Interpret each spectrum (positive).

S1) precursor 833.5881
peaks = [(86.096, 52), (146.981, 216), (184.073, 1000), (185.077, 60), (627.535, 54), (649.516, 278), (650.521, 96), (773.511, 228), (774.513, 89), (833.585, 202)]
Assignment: Likely the lipid PC 40:7 (C48H82NO8P, [M+H]+). What was isolated is the M+1 isotope of that ion. Retention time: 516 s.

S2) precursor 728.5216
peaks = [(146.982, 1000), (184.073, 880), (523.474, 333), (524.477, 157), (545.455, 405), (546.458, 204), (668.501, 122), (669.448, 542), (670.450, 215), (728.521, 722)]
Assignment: Ion C38H76NNaO8P+, likely [M+Na]+ of C38H76NO8P; structure open. Likely class: Glycerophospholipids. Retention time: 537 s.
Fragment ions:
  728.521 precursor
  669.448 C35H67NaO8P+ loss of C3H9N
  523.474 C33H63O4+
  146.982 C2H5NaO4P+

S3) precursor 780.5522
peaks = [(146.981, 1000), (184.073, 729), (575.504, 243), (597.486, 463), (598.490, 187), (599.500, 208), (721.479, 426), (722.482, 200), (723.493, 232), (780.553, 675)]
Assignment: Tentatively the lipid PC 34:2 (C42H80NO8P, [M+Na]+). Retention time: 563 s.
Fragment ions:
  780.553 precursor
  723.493 C39H73NaO8P+ loss of C3H7N
  721.479 C39H71NaO8P+ loss of C3H9N
  146.981 C2H5NaO4P+

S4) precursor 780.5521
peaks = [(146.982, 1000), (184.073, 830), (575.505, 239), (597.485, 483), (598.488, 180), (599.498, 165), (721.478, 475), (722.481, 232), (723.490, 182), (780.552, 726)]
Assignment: Tentatively the lipid PC 34:2 (C42H80NO8P, [M+Na]+). Retention time: 594 s.
Fragment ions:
  780.552 precursor
  723.490 C39H73NaO8P+ loss of C3H7N
  721.478 C39H71NaO8P+ loss of C3H9N
  146.982 C2H5NaO4P+

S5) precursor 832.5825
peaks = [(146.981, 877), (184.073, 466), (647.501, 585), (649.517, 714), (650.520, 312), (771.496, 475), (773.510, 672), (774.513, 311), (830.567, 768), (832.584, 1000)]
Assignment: Best ion formula, uncertain: C48H83NO8P+. A better scan would help confirm this. Retention time: 540 s.
Fragment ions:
  832.584 precursor
  773.510 C45H74O8P+ loss of C3H9N
  184.073 C5H15NO4P+

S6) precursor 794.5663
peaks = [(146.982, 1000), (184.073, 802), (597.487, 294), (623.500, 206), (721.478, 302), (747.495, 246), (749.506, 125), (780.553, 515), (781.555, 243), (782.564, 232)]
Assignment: Ion formula C45H81NO8P+; adduct and structure open. Likely class: Glycerophospholipids. Retention time: 581 s.
Fragment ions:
  780.553 C44H79NO8P+ loss of CH2
  749.506 C43H74O8P+ loss of C2H7N
  721.478 C41H70O8P+ loss of C4H11N
  184.073 C5H15NO4P+

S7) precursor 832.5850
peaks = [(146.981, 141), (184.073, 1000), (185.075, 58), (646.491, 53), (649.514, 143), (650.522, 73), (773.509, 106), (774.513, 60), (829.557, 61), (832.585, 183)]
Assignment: Best ion formula, uncertain: C46H84NNaO8P+. Likely class: Glycerophospholipids. Retention time: 498 s.
Fragment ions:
  832.585 precursor
  773.509 C43H75NaO8P+ loss of C3H9N
  650.522 C37H74NNaO4P+
  146.981 C2H5NaO4P+

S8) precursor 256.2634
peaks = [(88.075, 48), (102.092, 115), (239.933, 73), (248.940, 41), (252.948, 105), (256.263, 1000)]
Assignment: Ion C16H34NO+, likely [M+H]+ of C16H33NO; structure open. Retention time: 463 s.

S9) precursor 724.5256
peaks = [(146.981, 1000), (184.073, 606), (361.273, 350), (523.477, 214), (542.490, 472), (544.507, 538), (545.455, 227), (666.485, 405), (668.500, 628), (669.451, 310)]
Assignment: Best ion formula, uncertain: C41H75NO7P+. Retention time: 531 s.
Fragment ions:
  668.500 C38H71NO6P+ loss of C3H4O
  666.485 C38H69NO6P+ loss of C3H6O
  545.455 C35H61O4+
  544.507 C36H66NO2+
  523.477 C36H61NO+•
  361.273 C23H37O3+
  184.073 C5H15NO4P+

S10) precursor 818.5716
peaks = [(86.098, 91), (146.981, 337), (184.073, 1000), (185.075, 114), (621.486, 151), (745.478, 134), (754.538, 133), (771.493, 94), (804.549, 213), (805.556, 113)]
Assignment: Best ion formula, uncertain: C47H81NO8P+. Retention time: 549 s.
Fragment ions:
  805.556 C46H80NO8P+•
  804.549 C46H79NO8P+ loss of CH2
  754.538 C42H77NO8P+ loss of C5H4
  745.478 C43H70O8P+ loss of C4H11N
  184.073 C5H15NO4P+

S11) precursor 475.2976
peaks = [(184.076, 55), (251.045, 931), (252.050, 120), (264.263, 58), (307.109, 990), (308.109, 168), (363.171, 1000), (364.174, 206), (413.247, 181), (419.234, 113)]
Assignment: Ion C28H44O4P+, likely [M+H]+ of C28H43O4P; structure open. Likely class: Organic phosphoric acids and derivatives. Retention time: 465 s.
Structure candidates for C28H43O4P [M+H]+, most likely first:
  bis(2,4-ditert-butylphenyl) hydrogen phosphate, CC(C)(C)c1ccc(OP(=O)(O)Oc2ccc(C(C)(C)C)cc2C(C)(C)C)c(C(C)(C)C)c1: 30%
  bis(2,6-ditert-butylphenyl) hydrogen phosphate, CC(C)(C)c1cccc(C(C)(C)C)c1OP(=O)(O)Oc1c(C(C)(C)C)cccc1C(C)(C)C: 7%
  CC(C)(C)CC(C)(C)c1ccc(OP(=O)(O)Oc2ccc(C(C)(C)CC(C)(C)C)cc2)cc1: 4%
  bis(3,5-ditert-butylphenyl) hydrogen phosphate, CC(C)(C)c1cc(OP(=O)(O)Oc2cc(C(C)(C)C)cc(C(C)(C)C)c2)cc(C(C)(C)C)c1: 3%
  not listed: 56%
Fragment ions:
  419.234 C24H36O4P+ loss of C4H8
  363.171 C20H28O4P+
  307.109 C16H20O4P+
  251.045 C12H12O4P+

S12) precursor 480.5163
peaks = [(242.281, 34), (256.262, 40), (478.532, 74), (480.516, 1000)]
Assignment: Best ion formula, uncertain: C32H66NO+. Retention time: 612 s.

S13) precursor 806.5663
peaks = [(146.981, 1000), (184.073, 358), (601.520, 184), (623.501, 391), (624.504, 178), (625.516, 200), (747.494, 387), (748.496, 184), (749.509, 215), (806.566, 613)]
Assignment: Best ion formula, uncertain: C44H82NNaO8P+. Likely class: Glycerophospholipids. Retention time: 581 s.
Fragment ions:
  806.566 precursor
  749.509 C41H75NaO8P+ loss of C3H7N
  747.494 C41H73NaO8P+ loss of C3H9N
  146.981 C2H5NaO4P+

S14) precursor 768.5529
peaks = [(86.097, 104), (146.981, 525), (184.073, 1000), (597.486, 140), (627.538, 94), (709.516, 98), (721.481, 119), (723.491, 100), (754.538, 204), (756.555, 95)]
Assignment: Best ion formula, uncertain: C43H79NO8P+. A better scan would help confirm this. Retention time: 559 s.
Fragment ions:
  754.538 C42H77NO8P+ loss of CH2
  723.491 C41H72O8P+ loss of C2H7N
  709.516 C41H74O7P+ loss of C2H5NO
  627.538 C41H71O4+
  184.073 C5H15NO4P+
  86.097 C5H12N+

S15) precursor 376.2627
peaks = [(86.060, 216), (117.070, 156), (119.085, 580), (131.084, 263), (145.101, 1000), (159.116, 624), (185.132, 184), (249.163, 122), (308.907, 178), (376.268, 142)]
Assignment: Ion C26H34NO+, likely [M+H]+ of C26H33NO; structure open. Retention time: 449 s.
Fragment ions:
  249.163 C19H21+
  185.132 C14H17+
  159.116 C12H15+
  145.101 C11H13+
  131.084 C10H11+
  119.085 C9H11+
  117.070 C9H9+
  86.060 C4H8NO+

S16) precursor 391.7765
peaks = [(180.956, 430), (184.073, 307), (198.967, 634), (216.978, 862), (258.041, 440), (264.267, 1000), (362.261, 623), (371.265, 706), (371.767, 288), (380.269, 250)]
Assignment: Unknown. Retention time: 455 s.

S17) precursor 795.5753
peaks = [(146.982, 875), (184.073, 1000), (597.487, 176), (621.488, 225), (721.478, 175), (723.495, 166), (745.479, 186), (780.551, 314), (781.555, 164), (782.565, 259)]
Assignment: Best ion formula, uncertain: C45H81NO8P+. Retention time: 560 s.

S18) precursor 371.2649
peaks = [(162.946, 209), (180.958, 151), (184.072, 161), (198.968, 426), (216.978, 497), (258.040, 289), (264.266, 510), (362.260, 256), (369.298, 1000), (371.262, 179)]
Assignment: Unassigned. Retention time: 479 s.

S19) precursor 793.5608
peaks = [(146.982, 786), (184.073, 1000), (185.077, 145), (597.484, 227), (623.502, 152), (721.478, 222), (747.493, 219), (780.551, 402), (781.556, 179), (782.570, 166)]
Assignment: Best ion formula, uncertain: C45H79NO8P+. Retention time: 578 s.

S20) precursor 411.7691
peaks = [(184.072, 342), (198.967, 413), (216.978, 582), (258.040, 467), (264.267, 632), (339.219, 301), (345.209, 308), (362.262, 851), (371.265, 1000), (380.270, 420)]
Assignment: Unknown. Retention time: 444 s.

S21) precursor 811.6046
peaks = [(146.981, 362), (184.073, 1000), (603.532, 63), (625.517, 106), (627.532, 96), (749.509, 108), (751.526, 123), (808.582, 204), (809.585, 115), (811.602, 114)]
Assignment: Tentatively the lipid PC 38:4 (C46H84NO8P, [M+H]+). What was isolated is the M+1 isotope of that ion. Retention time: 568 s.

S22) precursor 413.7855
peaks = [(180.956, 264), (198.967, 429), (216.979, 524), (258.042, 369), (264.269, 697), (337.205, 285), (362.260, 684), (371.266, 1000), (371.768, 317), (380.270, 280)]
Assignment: Not annotated. Retention time: 466 s.

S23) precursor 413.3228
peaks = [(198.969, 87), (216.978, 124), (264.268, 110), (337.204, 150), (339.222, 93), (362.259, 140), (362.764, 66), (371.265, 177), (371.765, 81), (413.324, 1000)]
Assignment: Unassigned. Retention time: 483 s.

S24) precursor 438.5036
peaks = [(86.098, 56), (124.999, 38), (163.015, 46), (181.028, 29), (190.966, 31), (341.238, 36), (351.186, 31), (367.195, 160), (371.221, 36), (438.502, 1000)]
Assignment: Ion formula C30H64N+; adduct and structure open. A better scan would help confirm this. Retention time: 462 s.

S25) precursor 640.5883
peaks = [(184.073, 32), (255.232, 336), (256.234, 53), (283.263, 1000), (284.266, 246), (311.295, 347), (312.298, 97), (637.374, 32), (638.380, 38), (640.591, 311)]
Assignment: Best ion formula, uncertain: C39H78NO5+. Retention time: 499 s.
Fragment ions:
  640.591 precursor
  311.295 C20H39O2+
  283.263 C18H35O2+
  255.232 C16H31O2+

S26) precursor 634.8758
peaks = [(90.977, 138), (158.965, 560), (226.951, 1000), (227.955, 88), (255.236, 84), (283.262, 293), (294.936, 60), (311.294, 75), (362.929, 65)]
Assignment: Reads as inorganic or metal-containing ion. Retention time: 614 s.

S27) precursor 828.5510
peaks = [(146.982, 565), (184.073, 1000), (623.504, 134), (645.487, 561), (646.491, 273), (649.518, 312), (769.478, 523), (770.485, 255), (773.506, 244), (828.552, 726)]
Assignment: Best ion formula, uncertain: C46H80NNaO8P+. Retention time: 511 s.
Fragment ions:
  828.552 precursor
  770.485 C43H72NaO8P+•
  769.478 C43H71NaO8P+ loss of C3H9N
  146.982 C2H5NaO4P+

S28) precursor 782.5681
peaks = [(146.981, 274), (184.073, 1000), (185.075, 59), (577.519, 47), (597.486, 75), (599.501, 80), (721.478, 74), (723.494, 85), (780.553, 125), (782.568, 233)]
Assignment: Best ion formula, uncertain: C44H81NO8P+. Likely class: Glycerophospholipids. Retention time: 554 s.
Fragment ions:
  782.568 precursor
  723.494 C41H72O8P+ loss of C3H9N
  599.501 C39H67O4+
  577.519 C37H69O4+
  184.073 C5H15NO4P+

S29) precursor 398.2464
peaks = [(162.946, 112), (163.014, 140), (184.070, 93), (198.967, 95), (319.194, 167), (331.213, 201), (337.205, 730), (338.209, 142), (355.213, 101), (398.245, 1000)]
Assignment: Ion formula C26H33NNaO+; adduct and structure open. Another ion of the same compound would help confirm this. Some main peaks are unassigned, so the spectrum may be mixed. Retention time: 450 s.

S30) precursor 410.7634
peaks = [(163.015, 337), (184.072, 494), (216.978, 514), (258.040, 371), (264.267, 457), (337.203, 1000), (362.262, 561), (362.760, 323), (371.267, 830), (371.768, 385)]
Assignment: Precursor loses CH4S to 362.760. Retention time: 490 s.

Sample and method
Organism or sample type: Mus musculus
Mass spectrometer: impact
Preparation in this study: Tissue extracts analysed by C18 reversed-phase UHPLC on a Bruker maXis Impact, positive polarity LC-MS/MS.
Material: cervix
Treatment: GBS colonization
Method: C18 RP-UHPLC positive maXis Impact
Keywords: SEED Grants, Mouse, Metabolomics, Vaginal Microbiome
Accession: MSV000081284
